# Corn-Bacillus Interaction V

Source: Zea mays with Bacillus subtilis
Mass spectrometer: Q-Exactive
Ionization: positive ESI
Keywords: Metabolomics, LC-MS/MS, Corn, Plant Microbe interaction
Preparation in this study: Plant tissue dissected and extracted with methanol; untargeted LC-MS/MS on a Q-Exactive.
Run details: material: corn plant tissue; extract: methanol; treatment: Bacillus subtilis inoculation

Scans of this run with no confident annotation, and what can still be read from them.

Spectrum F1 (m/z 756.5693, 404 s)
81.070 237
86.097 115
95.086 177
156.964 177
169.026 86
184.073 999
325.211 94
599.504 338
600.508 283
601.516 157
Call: Low-mass fragments fit 95.086 C7H11+, 86.097 C5H12N+, 81.070 C6H9+.

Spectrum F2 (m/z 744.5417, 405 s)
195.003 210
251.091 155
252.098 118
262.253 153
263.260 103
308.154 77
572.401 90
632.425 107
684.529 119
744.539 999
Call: Unassigned.

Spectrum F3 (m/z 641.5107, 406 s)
81.071 39 C6H9+
95.087 39 C7H11+
109.102 19
211.064 44
264.272 30
337.280 19
363.255 37 C22H35O4+
622.623 33
623.625 33
641.512 999 C39H70NaO5+ (precursor)
Call: The ion is C39H70NaO5+. Class: Glycerolipids. This scan alone may not settle the call. (p = 0.95)
